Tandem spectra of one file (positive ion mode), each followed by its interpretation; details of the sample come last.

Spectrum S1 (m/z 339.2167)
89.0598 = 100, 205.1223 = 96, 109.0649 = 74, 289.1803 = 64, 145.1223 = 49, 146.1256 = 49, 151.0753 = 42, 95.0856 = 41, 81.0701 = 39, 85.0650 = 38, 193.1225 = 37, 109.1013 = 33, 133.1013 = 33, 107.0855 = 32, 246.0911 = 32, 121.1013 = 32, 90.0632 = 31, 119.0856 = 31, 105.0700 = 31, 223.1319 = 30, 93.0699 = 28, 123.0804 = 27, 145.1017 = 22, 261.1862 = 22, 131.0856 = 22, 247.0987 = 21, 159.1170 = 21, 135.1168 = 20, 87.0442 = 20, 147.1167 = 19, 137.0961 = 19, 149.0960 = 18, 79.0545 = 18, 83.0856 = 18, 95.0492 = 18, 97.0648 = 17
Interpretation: Ion formula probably C19H31O5+. Estimated probability 0.84. RT 9.9 min.
Peak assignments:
- 289.1803 = C18H25O3+ loss of CH6O2
- 205.1223 = C13H17O2+ loss of C6H14O3
- 193.1225 = C12H17O2+ loss of C7H14O3
- 159.1170 = C12H15+ loss of C7H16O5
- 151.0753 = C9H11O2+ loss of C10H20O3
- 149.0960 = C10H13O+ loss of C9H18O4
- 147.1167 = C11H15+ loss of C8H16O5
- 145.1223 = C8H17O2+ loss of C11H14O3
- 145.1017 = C11H13+ loss of C8H18O5
- 137.0961 = C9H13O+
- 135.1168 = C10H15+
- 133.1013 = C10H13+
- 131.0856 = C10H11+
- 123.0804 = C8H11O+
- 121.1013 = C9H13+
- 119.0856 = C9H11+
- 109.1013 = C8H13+
- 109.0649 = C7H9O+
- 107.0855 = C8H11+
- 105.0700 = C8H9+
- 97.0648 = C6H9O+
- 95.0856 = C7H11+
- 95.0492 = C6H7O+
- 93.0699 = C7H9+
- 87.0442 = C4H7O2+
- 85.0650 = C5H9O+
- 83.0856 = C6H11+
- 81.0701 = C6H9+
- 79.0545 = C6H7+

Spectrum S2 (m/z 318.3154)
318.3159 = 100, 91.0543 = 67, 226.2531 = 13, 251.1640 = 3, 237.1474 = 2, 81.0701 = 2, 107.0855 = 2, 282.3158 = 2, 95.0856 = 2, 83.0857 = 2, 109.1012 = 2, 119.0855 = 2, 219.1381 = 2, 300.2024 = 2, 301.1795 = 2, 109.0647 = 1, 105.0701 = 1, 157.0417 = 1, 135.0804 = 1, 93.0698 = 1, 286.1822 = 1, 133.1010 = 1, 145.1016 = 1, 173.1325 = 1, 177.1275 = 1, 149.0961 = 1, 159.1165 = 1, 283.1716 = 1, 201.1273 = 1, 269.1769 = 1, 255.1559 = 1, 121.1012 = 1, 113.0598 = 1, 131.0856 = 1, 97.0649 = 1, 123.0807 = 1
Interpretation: Likely Benzalkonium, CCCCCCCCCCCCC[N+](C)(C)Cc1ccccc1 or a close isomer (C22H40N, [M]+). Estimated probability 0.76. RT 10.1 min.
Chance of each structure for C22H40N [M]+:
- Benzalkonium, CCCCCCCCCCCCC[N+](C)(C)Cc1ccccc1: 76%
- something else: 24%
Peak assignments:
- 318.3159 = C22H40N+ precursor
- 226.2531 = C15H32N+ loss of C7H8
- 91.0543 = C7H7+

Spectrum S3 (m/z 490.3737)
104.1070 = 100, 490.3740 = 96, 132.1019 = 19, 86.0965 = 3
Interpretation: Likely LDGCC 16:0, CCCCCCCCCCCCCCCC(=O)OCC(O)COC(OCC[N+](C)(C)C)C(=O)[O-] or a close isomer (C26H51NO7, [M+H]+). Estimated probability 0.84. RT 10.2 min.
Chance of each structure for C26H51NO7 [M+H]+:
- LDGCC 16:0, CCCCCCCCCCCCCCCC(=O)OCC(O)COC(OCC[N+](C)(C)C)C(=O)[O-]: 84%
- something else: 16%
Peak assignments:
- 490.3740 = C26H52NO7+ precursor
- 132.1019 = C6H14NO2+
- 104.1070 = C5H14NO+

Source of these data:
Source given for the study: environmental samples
Acquired on: Q Exactive
Study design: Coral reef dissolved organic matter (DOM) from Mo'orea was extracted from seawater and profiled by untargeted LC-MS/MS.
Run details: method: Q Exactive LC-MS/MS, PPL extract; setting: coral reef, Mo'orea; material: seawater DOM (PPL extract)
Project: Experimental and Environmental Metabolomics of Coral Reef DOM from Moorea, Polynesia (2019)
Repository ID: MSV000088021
